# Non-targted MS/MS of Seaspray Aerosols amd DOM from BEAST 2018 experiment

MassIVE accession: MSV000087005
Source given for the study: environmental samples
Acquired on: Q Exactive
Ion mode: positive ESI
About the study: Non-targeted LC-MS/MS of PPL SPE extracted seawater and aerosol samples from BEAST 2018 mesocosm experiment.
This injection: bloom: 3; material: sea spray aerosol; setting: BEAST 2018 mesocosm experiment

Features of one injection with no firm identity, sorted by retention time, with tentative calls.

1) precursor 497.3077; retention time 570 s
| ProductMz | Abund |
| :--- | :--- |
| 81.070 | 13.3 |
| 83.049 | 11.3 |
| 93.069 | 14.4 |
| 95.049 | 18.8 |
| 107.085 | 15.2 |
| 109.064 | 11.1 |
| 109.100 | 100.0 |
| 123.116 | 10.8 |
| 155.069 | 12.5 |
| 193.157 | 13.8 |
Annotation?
Likely formula C27H44O8 ([M+H]+, ion C27H45O8+).
Peak assignments: m/z 193.157 C13H21O+; m/z 155.069 C8H11O3+; m/z 123.116 C9H15+; m/z 109.100 C8H13+; m/z 109.064 C7H9O+; m/z 107.085 C8H11+; m/z 95.049 C6H7O+; m/z 93.069 C7H9+; m/z 83.049 C5H7O+; m/z 81.070 C6H9+

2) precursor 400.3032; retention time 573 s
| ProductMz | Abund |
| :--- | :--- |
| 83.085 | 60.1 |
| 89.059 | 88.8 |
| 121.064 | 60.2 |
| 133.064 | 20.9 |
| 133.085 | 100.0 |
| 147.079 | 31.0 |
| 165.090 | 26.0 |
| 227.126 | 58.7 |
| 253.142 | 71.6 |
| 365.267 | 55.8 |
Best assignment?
Tentatively CCCCCC(C)(C)c1ccc(OCCOCCOCCOCCO)cc1 or a related isomer (C22H38O5, [M+NH4]+).
Peak assignments: m/z 365.267 C22H37O4+; m/z 227.126 C12H19O4+; m/z 165.090 C10H13O2+; m/z 147.079 C10H11O+; m/z 133.064 C9H9O+; m/z 121.064 C8H9O+; m/z 83.085 C6H11+

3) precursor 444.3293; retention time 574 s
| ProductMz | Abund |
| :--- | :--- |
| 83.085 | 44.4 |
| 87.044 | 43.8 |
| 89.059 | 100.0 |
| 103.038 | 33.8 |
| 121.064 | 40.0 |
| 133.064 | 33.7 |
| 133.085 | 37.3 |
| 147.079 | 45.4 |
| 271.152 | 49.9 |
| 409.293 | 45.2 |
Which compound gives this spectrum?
Tentatively CCCCCCCCc1ccc(OCCOCCOCCOCCOCCO)cc1 or a related isomer (C24H42O6, [M+NH4]+). Class: Phenol ethers.
Peak assignments: m/z 409.293 C24H41O5+; m/z 271.152 C14H23O5+; m/z 147.079 C10H11O+; m/z 133.064 C9H9O+; m/z 121.064 C8H9O+; m/z 103.038 C4H7O3+; m/z 87.044 C4H7O2+; m/z 83.085 C6H11+

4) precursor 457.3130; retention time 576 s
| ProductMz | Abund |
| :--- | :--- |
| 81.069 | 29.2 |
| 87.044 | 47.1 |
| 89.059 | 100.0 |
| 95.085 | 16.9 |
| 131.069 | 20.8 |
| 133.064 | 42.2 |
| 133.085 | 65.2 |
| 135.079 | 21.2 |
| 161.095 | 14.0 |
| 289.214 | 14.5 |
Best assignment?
Likely formula C25H44O7 ([M+H]+, ion C25H45O7+).
Peak assignments: m/z 161.095 C11H13O+; m/z 135.079 C9H11O+; m/z 133.064 C9H9O+; m/z 131.069 C6H11O3+; m/z 95.085 C7H11+; m/z 87.044 C4H7O2+; m/z 81.069 C6H9+

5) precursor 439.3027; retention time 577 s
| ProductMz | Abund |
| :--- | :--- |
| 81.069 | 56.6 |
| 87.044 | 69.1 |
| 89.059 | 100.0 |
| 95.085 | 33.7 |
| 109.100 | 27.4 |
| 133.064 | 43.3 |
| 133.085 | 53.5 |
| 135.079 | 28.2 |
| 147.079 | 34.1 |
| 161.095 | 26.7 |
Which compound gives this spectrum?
Likely formula C25H42O6 ([M+H]+, ion C25H43O6+). A better scan would help confirm this.
Peak assignments: m/z 161.095 C11H13O+; m/z 147.079 C10H11O+; m/z 135.079 C9H11O+; m/z 133.064 C9H9O+; m/z 109.100 C8H13+; m/z 95.085 C7H11+; m/z 87.044 C4H7O2+; m/z 81.069 C6H9+

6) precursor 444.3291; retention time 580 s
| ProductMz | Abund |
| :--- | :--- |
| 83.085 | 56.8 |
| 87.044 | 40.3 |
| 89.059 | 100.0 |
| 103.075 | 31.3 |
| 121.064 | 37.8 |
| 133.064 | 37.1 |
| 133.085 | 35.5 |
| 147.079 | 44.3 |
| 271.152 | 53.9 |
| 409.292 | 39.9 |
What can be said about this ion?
Tentatively CCCCCCCCc1ccc(OCCOCCOCCOCCOCCO)cc1 or a related isomer (C24H42O6, [M+NH4]+).
Peak assignments: m/z 409.292 C24H41O5+; m/z 271.152 C14H23O5+; m/z 147.079 C10H11O+; m/z 133.064 C9H9O+; m/z 121.064 C8H9O+; m/z 103.075 C5H11O2+; m/z 87.044 C4H7O2+; m/z 83.085 C6H11+

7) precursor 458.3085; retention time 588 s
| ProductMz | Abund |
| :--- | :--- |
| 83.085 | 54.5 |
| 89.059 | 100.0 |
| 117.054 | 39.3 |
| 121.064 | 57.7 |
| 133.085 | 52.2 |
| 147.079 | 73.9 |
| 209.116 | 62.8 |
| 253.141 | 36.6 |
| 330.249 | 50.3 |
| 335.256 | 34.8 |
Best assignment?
Likely formula C24H40O7 ([M+NH4]+, ion C24H44NO7+). A better scan would help confirm this.
Peak assignments: m/z 335.256 C21H35O3+; m/z 253.141 C14H21O4+; m/z 209.116 C12H17O3+; m/z 147.079 C10H11O+; m/z 121.064 C8H9O+; m/z 117.054 C5H9O3+; m/z 83.085 C6H11+

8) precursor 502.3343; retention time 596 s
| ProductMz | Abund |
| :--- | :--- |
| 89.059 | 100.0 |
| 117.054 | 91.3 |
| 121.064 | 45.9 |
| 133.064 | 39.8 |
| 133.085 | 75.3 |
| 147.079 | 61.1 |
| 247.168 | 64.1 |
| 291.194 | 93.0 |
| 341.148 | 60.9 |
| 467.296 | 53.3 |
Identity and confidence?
Tentative composition C26H48NO8+. A better scan would help confirm this.
Peak assignments: m/z 467.296 C26H43O7+; m/z 247.168 C16H23O2+; m/z 147.079 C10H11O+; m/z 133.085 C6H13O3+; m/z 133.064 C9H9O+; m/z 121.064 C8H9O+; m/z 117.054 C5H9O3+; m/z 89.059 C4H9O2+

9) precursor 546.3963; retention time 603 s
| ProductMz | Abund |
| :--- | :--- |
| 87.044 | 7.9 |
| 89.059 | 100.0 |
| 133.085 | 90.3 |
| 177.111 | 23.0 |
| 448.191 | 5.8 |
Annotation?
Tentatively CCCCCCCCCc1ccc(OCCOCCOCCOCCOCCOCCOCCO)cc1 or a related isomer (C29H52O8, [M+NH4]+).
Peak assignments: m/z 87.044 C4H7O2+
Structure candidates for C29H52O8 [M+NH4]+, most likely first: CCCCCCCCCc1ccc(OCCOCCOCCOCCOCCOCCOCCO)cc1: 21%; CCCCCCC(C)(C)c1ccc(OCCOCCOCCOCCOCCOCCOCCO)cc1: 18%; none of these: 61%

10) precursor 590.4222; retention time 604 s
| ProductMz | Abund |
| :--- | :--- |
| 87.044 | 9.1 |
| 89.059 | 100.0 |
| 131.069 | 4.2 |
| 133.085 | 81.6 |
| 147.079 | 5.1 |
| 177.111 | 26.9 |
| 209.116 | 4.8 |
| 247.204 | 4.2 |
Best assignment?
Tentatively CCCCCCCCCc1ccc(OCCOCCOCCOCCOCCOCCOCCOCCO)cc1 or a related isomer (C31H56O9, [M+NH4]+). Class: Phenol ethers.
Peak assignments: m/z 247.204 C17H27O+; m/z 209.116 C12H17O3+; m/z 147.079 C10H11O+; m/z 131.069 C6H11O3+; m/z 87.044 C4H7O2+
Structure candidates for C31H56O9 [M+NH4]+, most likely first: CCCCCCCCCc1ccc(OCCOCCOCCOCCOCCOCCOCCOCCO)cc1: 30%; CCCCCCC(C)(C)c1ccc(OCCOCCOCCOCCOCCOCCOCCOCCO)cc1: 20%; none of these: 50%

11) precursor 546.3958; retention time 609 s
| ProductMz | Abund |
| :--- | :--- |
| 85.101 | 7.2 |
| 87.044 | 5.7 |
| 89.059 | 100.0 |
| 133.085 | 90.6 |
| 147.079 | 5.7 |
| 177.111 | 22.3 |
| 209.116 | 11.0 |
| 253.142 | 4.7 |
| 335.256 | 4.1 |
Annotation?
Tentatively CCCCCCCCCc1ccc(OCCOCCOCCOCCOCCOCCOCCO)cc1 or a related isomer (C29H52O8, [M+NH4]+). Class: Benzene and substituted derivatives.
Peak assignments: m/z 253.142 C14H21O4+; m/z 209.116 C12H17O3+; m/z 147.079 C10H11O+; m/z 87.044 C4H7O2+; m/z 85.101 C6H13+
Structure candidates for C29H52O8 [M+NH4]+, most likely first: CCCCCCCCCc1ccc(OCCOCCOCCOCCOCCOCCOCCO)cc1: 21%; CCCCCCC(C)(C)c1ccc(OCCOCCOCCOCCOCCOCCOCCO)cc1: 18%; none of these: 61%

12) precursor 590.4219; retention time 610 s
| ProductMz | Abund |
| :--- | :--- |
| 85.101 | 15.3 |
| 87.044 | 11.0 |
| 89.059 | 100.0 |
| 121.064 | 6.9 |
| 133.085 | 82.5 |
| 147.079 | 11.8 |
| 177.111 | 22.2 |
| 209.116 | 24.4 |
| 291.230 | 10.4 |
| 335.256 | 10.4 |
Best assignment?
Tentatively CCCCCCCCCc1ccc(OCCOCCOCCOCCOCCOCCOCCOCCO)cc1 or a related isomer (C31H56O9, [M+NH4]+).
Peak assignments: m/z 291.230 C19H31O2+; m/z 209.116 C12H17O3+; m/z 147.079 C10H11O+; m/z 121.064 C8H9O+; m/z 87.044 C4H7O2+; m/z 85.101 C6H13+
Structure candidates for C31H56O9 [M+NH4]+, most likely first: CCCCCCCCCc1ccc(OCCOCCOCCOCCOCCOCCOCCOCCO)cc1: 34%; CCCCCCCCCc1ccccc1OCCOCCOCCOCCOCCOCCOCCOCCO: 7%; CCCCCCC(C)(C)c1ccc(OCCOCCOCCOCCOCCOCCOCCOCCO)cc1: 4%; none of these: 55%

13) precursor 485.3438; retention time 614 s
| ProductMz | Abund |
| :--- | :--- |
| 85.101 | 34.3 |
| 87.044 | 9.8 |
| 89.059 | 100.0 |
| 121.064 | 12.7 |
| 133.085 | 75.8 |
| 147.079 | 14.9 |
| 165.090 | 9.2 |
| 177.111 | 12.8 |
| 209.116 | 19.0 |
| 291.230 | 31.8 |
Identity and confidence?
Tentatively CCCCCCCCCc1ccc(OCCOCCOCCOCCOCCOCCO)cc1 or a related isomer (C27H48O7, [M+H]+). Class: Benzene and substituted derivatives.
Peak assignments: m/z 291.230 C19H31O2+; m/z 209.116 C12H17O3+; m/z 165.090 C10H13O2+; m/z 147.079 C10H11O+; m/z 121.064 C8H9O+; m/z 87.044 C4H7O2+; m/z 85.101 C6H13+
Structure candidates for C27H48O7 [M+H]+, most likely first: CCCCCCCCCc1ccc(OCCOCCOCCOCCOCCOCCO)cc1: 12%; CCCCCCC(C)(C)c1ccc(OCCOCCOCCOCCOCCOCCO)cc1: 12%; none of these: 76%

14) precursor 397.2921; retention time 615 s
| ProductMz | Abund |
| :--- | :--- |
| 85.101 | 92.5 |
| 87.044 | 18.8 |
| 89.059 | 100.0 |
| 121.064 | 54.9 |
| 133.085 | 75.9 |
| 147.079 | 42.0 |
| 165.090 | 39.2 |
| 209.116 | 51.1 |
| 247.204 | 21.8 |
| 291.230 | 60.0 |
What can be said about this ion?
Likely formula C23H40O5 ([M+H]+, ion C23H41O5+). Class: Phenol ethers.
Peak assignments: m/z 291.230 C19H31O2+; m/z 247.204 C17H27O+; m/z 209.116 C12H17O3+; m/z 165.090 C10H13O2+; m/z 147.079 C10H11O+; m/z 121.064 C8H9O+; m/z 87.044 C4H7O2+; m/z 85.101 C6H13+
Structure candidates for C23H40O5 [M+H]+, most likely first: nonoxynol 4, CCCCCCCCCc1ccc(OCCOCCOCCOCCO)cc1: 38%; CC(C)CCCCCCc1ccc(OCCOCCOCCOCCO)cc1: 12%; none of these: 50%

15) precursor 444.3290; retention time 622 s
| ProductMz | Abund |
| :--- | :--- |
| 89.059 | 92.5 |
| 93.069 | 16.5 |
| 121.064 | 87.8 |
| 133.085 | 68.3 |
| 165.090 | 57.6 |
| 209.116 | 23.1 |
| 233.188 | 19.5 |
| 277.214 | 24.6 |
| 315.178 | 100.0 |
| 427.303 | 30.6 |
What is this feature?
Likely CC(C)(C)CC(C)(C)c1ccc(OCCOCCOCCOCCOCCO)cc1 (C24H42O6, [M+NH4]+). Class: Benzene and substituted derivatives.
Peak assignments: m/z 427.303 C24H43O6+; m/z 315.178 C16H27O6+ from *c1ccc(OCCOCCOCCOCCOCCO)cc1; m/z 233.188 C16H25O+ from *CCOc1ccc(C(C)(C)CC(C)(C)C)cc1; m/z 209.116 C12H17O3+; m/z 165.090 C10H13O2+; m/z 121.064 C8H9O+; m/z 93.069 C7H9+
Structure candidates for C24H42O6 [M+NH4]+, most likely first: CC(C)(C)CC(C)(C)c1ccc(OCCOCCOCCOCCOCCO)cc1: 75%; none of these: 25%

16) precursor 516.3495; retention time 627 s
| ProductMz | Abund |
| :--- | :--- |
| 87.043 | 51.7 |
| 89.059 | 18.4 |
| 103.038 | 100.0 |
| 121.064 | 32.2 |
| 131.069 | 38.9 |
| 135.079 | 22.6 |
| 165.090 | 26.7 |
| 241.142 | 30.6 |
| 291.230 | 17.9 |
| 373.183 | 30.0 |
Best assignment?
Tentatively CCCCCCCCCc1ccc(OCCOCCOCCOCCOCCOCC(=O)O)cc1 or a related isomer (C27H46O8, [M+NH4]+).
Peak assignments: m/z 373.183 C18H29O8+; m/z 291.230 C19H31O2+; m/z 241.142 C13H21O4+; m/z 165.090 C10H13O2+; m/z 135.079 C9H11O+; m/z 131.069 C6H11O3+; m/z 121.064 C8H9O+; m/z 103.038 C4H7O3+; m/z 87.043 C4H7O2+
Structure candidates for C27H46O8 [M+NH4]+, most likely first: CCCCCCCCCc1ccc(OCCOCCOCCOCCOCCOCC(=O)O)cc1: 42%; CCC(C)CCC(CC)c1ccc(OCCOCCOCCOCCOCCOCC(=O)O)cc1: 8%; none of these: 50%

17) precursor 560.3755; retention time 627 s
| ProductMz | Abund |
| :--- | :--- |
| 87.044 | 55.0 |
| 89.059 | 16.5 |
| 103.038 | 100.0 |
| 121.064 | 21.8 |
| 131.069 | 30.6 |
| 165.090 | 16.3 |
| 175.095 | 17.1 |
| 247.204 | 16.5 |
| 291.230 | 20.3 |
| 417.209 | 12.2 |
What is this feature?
Tentatively CCCCCCCCCc1ccc(OCCOCCOCCOCCOCCOCCOCC(=O)O)cc1 or a related isomer (C29H50O9, [M+NH4]+).
Peak assignments: m/z 417.209 C20H33O9+; m/z 291.230 C19H31O2+; m/z 247.204 C17H27O+; m/z 175.095 C8H15O4+; m/z 165.090 C10H13O2+; m/z 131.069 C6H11O3+; m/z 121.064 C8H9O+; m/z 103.038 C4H7O3+; m/z 89.059 C4H9O2+; m/z 87.044 C4H7O2+
Structure candidates for C29H50O9 [M+NH4]+, most likely first: CCCCCCCCCc1ccc(OCCOCCOCCOCCOCCOCCOCC(=O)O)cc1: 36%; CCC(C)CCC(CC)c1ccc(OCCOCCOCCOCCOCCOCCOCC(=O)O)cc1: 8%; none of these: 56%

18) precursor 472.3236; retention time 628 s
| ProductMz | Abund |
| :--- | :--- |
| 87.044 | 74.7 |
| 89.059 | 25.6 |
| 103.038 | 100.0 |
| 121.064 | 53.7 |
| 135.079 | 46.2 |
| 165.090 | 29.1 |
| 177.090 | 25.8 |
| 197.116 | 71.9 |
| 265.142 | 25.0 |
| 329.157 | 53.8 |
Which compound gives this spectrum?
Tentatively CCCCCCCCCc1ccc(OCCOCCOCCOCCOCC(=O)O)cc1 or a related isomer (C25H42O7, [M+NH4]+).
Peak assignments: m/z 329.157 C16H25O7+; m/z 197.116 C11H17O3+; m/z 177.090 C11H13O2+; m/z 165.090 C10H13O2+; m/z 135.079 C9H11O+; m/z 121.064 C8H9O+; m/z 103.038 C4H7O3+; m/z 87.044 C4H7O2+
Structure candidates for C25H42O7 [M+NH4]+, most likely first: CCCCCCCCCc1ccc(OCCOCCOCCOCCOCC(=O)O)cc1: 21%; CCC(C)CCC(CC)c1ccc(OCCOCCOCCOCCOCC(=O)O)cc1: 9%; CCCCCCC(C)(C)c1ccc(OCCOCCOCCOCCOCC(=O)O)cc1 (in silico): 5%; none of these: 65%

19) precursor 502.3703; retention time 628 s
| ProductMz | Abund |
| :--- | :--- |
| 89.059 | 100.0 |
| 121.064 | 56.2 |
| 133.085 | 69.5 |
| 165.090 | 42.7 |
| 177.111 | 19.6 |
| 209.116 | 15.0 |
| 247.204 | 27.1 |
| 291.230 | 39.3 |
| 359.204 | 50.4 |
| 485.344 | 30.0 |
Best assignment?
Tentatively CCCCCCCCCc1ccc(OCCOCCOCCOCCOCCOCCO)cc1 or a related isomer (C27H48O7, [M+NH4]+). Class: Benzene and substituted derivatives.
Peak assignments: m/z 485.344 C27H49O7+; m/z 359.204 C18H31O7+; m/z 247.204 C17H27O+; m/z 209.116 C12H17O3+; m/z 165.090 C10H13O2+; m/z 121.064 C8H9O+
Structure candidates for C27H48O7 [M+NH4]+, most likely first: CCCCCCC(C)(C)c1ccc(OCCOCCOCCOCCOCCOCCO)cc1: 21%; CCCCCCCCCc1ccc(OCCOCCOCCOCCOCCOCCO)cc1: 14%; none of these: 65%

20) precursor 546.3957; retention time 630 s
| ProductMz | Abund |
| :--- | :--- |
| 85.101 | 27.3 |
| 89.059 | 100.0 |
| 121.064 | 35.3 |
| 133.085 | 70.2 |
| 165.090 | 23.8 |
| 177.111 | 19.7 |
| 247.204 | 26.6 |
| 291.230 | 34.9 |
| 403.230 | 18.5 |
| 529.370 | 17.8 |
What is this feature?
Tentatively CCCCCCCCCc1ccc(OCCOCCOCCOCCOCCOCCOCCO)cc1 or a related isomer (C29H52O8, [M+NH4]+). Class: Benzene and substituted derivatives.
Peak assignments: m/z 529.370 C29H53O8+; m/z 403.230 C20H35O8+; m/z 291.230 C19H31O2+; m/z 247.204 C17H27O+; m/z 165.090 C10H13O2+; m/z 121.064 C8H9O+; m/z 85.101 C6H13+
Structure candidates for C29H52O8 [M+NH4]+, most likely first: CCCCCCCCCc1ccc(OCCOCCOCCOCCOCCOCCOCCO)cc1: 22%; CCCCCCC(C)(C)c1ccc(OCCOCCOCCOCCOCCOCCOCCO)cc1: 18%; none of these: 60%

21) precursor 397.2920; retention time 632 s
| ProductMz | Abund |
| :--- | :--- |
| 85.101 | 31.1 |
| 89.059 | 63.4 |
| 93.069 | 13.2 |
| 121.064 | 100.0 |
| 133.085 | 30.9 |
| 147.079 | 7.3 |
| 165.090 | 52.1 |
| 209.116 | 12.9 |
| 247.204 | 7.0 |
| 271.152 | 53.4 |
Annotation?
Tentatively nonoxynol 4, CCCCCCCCCc1ccc(OCCOCCOCCOCCO)cc1 or a related isomer (C23H40O5, [M+H]+).
Peak assignments: m/z 271.152 C14H23O5+; m/z 247.204 C17H27O+; m/z 209.116 C12H17O3+; m/z 165.090 C10H13O2+; m/z 147.079 C10H11O+; m/z 121.064 C8H9O+; m/z 93.069 C7H9+; m/z 85.101 C6H13+
Structure candidates for C23H40O5 [M+H]+, most likely first: CCCCCCC(C)(C)c1ccc(OCCOCCOCCOCCO)cc1: 25%; nonoxynol 4, CCCCCCCCCc1ccc(OCCOCCOCCOCCO)cc1: 19%; none of these: 56%

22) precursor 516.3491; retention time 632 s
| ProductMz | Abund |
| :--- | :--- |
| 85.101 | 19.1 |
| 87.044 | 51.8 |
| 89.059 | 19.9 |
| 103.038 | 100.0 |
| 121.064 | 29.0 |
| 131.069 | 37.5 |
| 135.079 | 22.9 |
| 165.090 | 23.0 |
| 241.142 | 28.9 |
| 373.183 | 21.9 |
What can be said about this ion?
Tentatively CCCCCCCCCc1ccc(OCCOCCOCCOCCOCCOCC(=O)O)cc1 or a related isomer (C27H46O8, [M+NH4]+).
Peak assignments: m/z 373.183 C18H29O8+; m/z 241.142 C13H21O4+; m/z 165.090 C10H13O2+; m/z 135.079 C9H11O+; m/z 131.069 C6H11O3+; m/z 121.064 C8H9O+; m/z 103.038 C4H7O3+; m/z 87.044 C4H7O2+; m/z 85.101 C6H13+
Structure candidates for C27H46O8 [M+NH4]+, most likely first: CCCCCCCCCc1ccc(OCCOCCOCCOCCOCCOCC(=O)O)cc1: 42%; CCC(C)CCC(CC)c1ccc(OCCOCCOCCOCCOCCOCC(=O)O)cc1: 8%; none of these: 50%

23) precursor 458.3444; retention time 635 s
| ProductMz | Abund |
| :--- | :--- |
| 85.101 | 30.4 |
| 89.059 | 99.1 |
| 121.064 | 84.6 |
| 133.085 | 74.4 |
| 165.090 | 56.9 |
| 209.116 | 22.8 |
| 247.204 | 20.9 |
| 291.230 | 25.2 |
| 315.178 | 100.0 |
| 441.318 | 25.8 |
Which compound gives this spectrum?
Tentatively CCCCCCCCCc1ccc(OCCOCCOCCOCCOCCO)cc1 or a related isomer (C25H44O6, [M+NH4]+).
Peak assignments: m/z 441.318 C25H45O6+; m/z 315.178 C16H27O6+; m/z 247.204 C17H27O+; m/z 209.116 C12H17O3+; m/z 165.090 C10H13O2+; m/z 121.064 C8H9O+; m/z 85.101 C6H13+
Structure candidates for C25H44O6 [M+NH4]+, most likely first: CCCCCCC(C)(C)c1ccc(OCCOCCOCCOCCOCCO)cc1: 28%; CCCCCCCCCc1ccc(OCCOCCOCCOCCOCCO)cc1: 14%; none of these: 58%

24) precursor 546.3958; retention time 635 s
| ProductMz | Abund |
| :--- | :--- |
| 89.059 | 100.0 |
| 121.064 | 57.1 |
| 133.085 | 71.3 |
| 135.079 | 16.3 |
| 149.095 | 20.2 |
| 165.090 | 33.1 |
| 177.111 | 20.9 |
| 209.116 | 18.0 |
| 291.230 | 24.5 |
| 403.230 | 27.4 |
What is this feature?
Tentatively CCCCCCCCCc1ccc(OCCOCCOCCOCCOCCOCCOCCO)cc1 or a related isomer (C29H52O8, [M+NH4]+). Class: Benzene and substituted derivatives.
Peak assignments: m/z 403.230 C20H35O8+; m/z 291.230 C19H31O2+; m/z 209.116 C12H17O3+; m/z 165.090 C10H13O2+; m/z 149.095 C10H13O+; m/z 135.079 C9H11O+; m/z 121.064 C8H9O+
Structure candidates for C29H52O8 [M+NH4]+, most likely first: CCCCCCCCCc1ccc(OCCOCCOCCOCCOCCOCCOCCO)cc1: 22%; CCCCCCC(C)(C)c1ccc(OCCOCCOCCOCCOCCOCCOCCO)cc1: 18%; none of these: 60%

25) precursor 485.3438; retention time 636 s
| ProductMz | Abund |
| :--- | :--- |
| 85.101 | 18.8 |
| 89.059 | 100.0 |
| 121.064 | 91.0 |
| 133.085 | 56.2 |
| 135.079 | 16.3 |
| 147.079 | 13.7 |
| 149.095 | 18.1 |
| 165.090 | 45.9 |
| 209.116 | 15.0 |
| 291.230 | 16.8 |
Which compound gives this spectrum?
Tentatively CCCCCCCCCc1ccc(OCCOCCOCCOCCOCCOCCO)cc1 or a related isomer (C27H48O7, [M+H]+). Class: Benzene and substituted derivatives.
Peak assignments: m/z 291.230 C19H31O2+; m/z 209.116 C12H17O3+; m/z 165.090 C10H13O2+; m/z 149.095 C10H13O+; m/z 147.079 C10H11O+; m/z 135.079 C9H11O+; m/z 121.064 C8H9O+; m/z 85.101 C6H13+
Structure candidates for C27H48O7 [M+H]+, most likely first: CCCCCCCCCc1ccc(OCCOCCOCCOCCOCCOCCO)cc1: 12%; CCCCCCC(C)(C)c1ccc(OCCOCCOCCOCCOCCOCCO)cc1: 12%; none of these: 76%

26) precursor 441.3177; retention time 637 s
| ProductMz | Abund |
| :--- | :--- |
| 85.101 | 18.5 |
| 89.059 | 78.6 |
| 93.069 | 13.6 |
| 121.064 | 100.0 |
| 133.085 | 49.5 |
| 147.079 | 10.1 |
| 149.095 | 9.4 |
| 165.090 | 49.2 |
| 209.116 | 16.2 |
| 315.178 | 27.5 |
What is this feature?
Tentatively CCCCCCCCCc1ccc(OCCOCCOCCOCCOCCO)cc1 or a related isomer (C25H44O6, [M+H]+). Class: Benzene and substituted derivatives.
Peak assignments: m/z 315.178 C16H27O6+; m/z 209.116 C12H17O3+; m/z 165.090 C10H13O2+; m/z 149.095 C10H13O+; m/z 147.079 C10H11O+; m/z 121.064 C8H9O+; m/z 93.069 C7H9+; m/z 85.101 C6H13+
Structure candidates for C25H44O6 [M+H]+, most likely first: CCCCCCC(C)(C)c1ccc(OCCOCCOCCOCCOCCO)cc1: 23%; CCCCCCCCCc1ccc(OCCOCCOCCOCCOCCO)cc1: 22%; none of these: 55%

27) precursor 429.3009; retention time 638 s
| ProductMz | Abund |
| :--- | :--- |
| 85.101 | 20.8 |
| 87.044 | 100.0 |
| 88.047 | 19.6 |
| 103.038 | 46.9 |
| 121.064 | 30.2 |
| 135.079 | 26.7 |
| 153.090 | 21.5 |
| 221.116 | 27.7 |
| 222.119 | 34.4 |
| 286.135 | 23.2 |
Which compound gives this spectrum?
By mass alone: 135.079 C9H11O+, 121.064 C8H9O+, 103.038 C4H7O3+, 87.044 C4H7O2+, 85.101 C6H13+. Formula: undetermined. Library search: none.

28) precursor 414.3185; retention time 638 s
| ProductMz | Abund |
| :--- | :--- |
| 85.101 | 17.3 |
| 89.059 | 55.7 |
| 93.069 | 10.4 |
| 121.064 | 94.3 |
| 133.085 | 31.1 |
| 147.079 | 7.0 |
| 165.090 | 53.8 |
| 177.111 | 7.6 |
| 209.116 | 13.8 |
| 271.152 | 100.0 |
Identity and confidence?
Likely formula C23H40O5 ([M+NH4]+, ion C23H44NO5+).
Peak assignments: m/z 271.152 C14H23O5+; m/z 209.116 C12H17O3+; m/z 165.090 C10H13O2+; m/z 147.079 C10H11O+; m/z 121.064 C8H9O+; m/z 93.069 C7H9+; m/z 85.101 C6H13+
Structure candidates for C23H40O5 [M+NH4]+, most likely first: CCCCCCC(C)(C)c1ccc(OCCOCCOCCOCCO)cc1: 30%; none of these: 70%

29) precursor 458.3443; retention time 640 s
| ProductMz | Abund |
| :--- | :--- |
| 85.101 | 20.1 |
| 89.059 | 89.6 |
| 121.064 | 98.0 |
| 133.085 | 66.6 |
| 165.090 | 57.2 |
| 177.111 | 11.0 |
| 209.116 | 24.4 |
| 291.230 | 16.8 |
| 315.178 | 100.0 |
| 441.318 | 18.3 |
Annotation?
Tentatively CCCCCCCCCc1ccc(OCCOCCOCCOCCOCCO)cc1 or a related isomer (C25H44O6, [M+NH4]+). Class: Benzene and substituted derivatives.
Peak assignments: m/z 441.318 C25H45O6+; m/z 315.178 C16H27O6+; m/z 209.116 C12H17O3+; m/z 165.090 C10H13O2+; m/z 121.064 C8H9O+; m/z 85.101 C6H13+
Structure candidates for C25H44O6 [M+NH4]+, most likely first: CCCCCCC(C)(C)c1ccc(OCCOCCOCCOCCOCCO)cc1: 28%; CCCCCCCCCc1ccc(OCCOCCOCCOCCOCCO)cc1: 14%; none of these: 58%

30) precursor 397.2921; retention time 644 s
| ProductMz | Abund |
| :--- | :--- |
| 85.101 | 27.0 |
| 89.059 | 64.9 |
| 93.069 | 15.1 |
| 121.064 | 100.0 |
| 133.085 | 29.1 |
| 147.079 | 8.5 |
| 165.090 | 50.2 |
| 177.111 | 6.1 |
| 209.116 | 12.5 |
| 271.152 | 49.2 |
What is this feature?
Tentatively nonoxynol 4, CCCCCCCCCc1ccc(OCCOCCOCCOCCO)cc1 or a related isomer (C23H40O5, [M+H]+).
Peak assignments: m/z 271.152 C14H23O5+; m/z 209.116 C12H17O3+; m/z 165.090 C10H13O2+; m/z 147.079 C10H11O+; m/z 121.064 C8H9O+; m/z 93.069 C7H9+; m/z 85.101 C6H13+
Structure candidates for C23H40O5 [M+H]+, most likely first: CCCCCCC(C)(C)c1ccc(OCCOCCOCCOCCO)cc1: 25%; nonoxynol 4, CCCCCCCCCc1ccc(OCCOCCOCCOCCO)cc1: 19%; none of these: 56%

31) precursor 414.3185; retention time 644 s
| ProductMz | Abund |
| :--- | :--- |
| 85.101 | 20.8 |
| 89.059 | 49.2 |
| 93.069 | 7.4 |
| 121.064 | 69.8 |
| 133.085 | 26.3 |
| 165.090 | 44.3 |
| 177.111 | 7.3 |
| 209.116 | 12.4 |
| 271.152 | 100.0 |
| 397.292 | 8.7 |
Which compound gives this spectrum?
Likely formula C23H40O5 ([M+NH4]+, ion C23H44NO5+).
Peak assignments: m/z 397.292 C23H41O5+; m/z 271.152 C14H23O5+; m/z 209.116 C12H17O3+; m/z 165.090 C10H13O2+; m/z 121.064 C8H9O+; m/z 93.069 C7H9+; m/z 85.101 C6H13+
Structure candidates for C23H40O5 [M+NH4]+, most likely first: CCCCCCC(C)(C)c1ccc(OCCOCCOCCOCCO)cc1: 30%; none of these: 70%

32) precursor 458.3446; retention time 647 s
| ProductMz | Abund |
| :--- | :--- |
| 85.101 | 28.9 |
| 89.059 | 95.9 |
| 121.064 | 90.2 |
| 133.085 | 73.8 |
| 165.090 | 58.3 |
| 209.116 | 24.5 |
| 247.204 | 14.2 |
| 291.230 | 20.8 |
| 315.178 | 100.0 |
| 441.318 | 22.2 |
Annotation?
Tentatively CCCCCCCCCc1ccc(OCCOCCOCCOCCOCCO)cc1 or a related isomer (C25H44O6, [M+NH4]+). Class: Benzene and substituted derivatives.
Peak assignments: m/z 441.318 C25H45O6+; m/z 315.178 C16H27O6+; m/z 247.204 C17H27O+; m/z 209.116 C12H17O3+; m/z 165.090 C10H13O2+; m/z 121.064 C8H9O+; m/z 85.101 C6H13+
Structure candidates for C25H44O6 [M+NH4]+, most likely first: CCCCCCC(C)(C)c1ccc(OCCOCCOCCOCCOCCO)cc1: 28%; CCCCCCCCCc1ccc(OCCOCCOCCOCCOCCO)cc1: 14%; none of these: 58%

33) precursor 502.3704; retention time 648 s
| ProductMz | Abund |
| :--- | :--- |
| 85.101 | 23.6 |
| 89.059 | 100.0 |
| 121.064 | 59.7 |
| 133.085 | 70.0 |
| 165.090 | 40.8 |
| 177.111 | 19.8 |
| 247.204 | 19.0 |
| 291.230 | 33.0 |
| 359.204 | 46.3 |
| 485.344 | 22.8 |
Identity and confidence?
Tentatively CCCCCCCCCc1ccc(OCCOCCOCCOCCOCCOCCO)cc1 or a related isomer (C27H48O7, [M+NH4]+). Class: Benzene and substituted derivatives.
Peak assignments: m/z 485.344 C27H49O7+; m/z 359.204 C18H31O7+; m/z 247.204 C17H27O+; m/z 165.090 C10H13O2+; m/z 121.064 C8H9O+; m/z 85.101 C6H13+
Structure candidates for C27H48O7 [M+NH4]+, most likely first: CCCCCCC(C)(C)c1ccc(OCCOCCOCCOCCOCCOCCO)cc1: 21%; CCCCCCCCCc1ccc(OCCOCCOCCOCCOCCOCCO)cc1: 14%; none of these: 65%

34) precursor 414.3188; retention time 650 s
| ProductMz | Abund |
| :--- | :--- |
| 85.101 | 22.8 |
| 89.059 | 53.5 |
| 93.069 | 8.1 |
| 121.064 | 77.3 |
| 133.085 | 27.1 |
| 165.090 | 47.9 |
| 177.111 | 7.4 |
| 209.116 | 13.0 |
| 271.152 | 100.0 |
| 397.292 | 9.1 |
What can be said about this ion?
Likely formula C23H40O5 ([M+NH4]+, ion C23H44NO5+).
Peak assignments: m/z 397.292 C23H41O5+; m/z 271.152 C14H23O5+; m/z 209.116 C12H17O3+; m/z 165.090 C10H13O2+; m/z 121.064 C8H9O+; m/z 93.069 C7H9+; m/z 85.101 C6H13+
Structure candidates for C23H40O5 [M+NH4]+, most likely first: CCCCCCC(C)(C)c1ccc(OCCOCCOCCOCCO)cc1: 30%; none of these: 70%
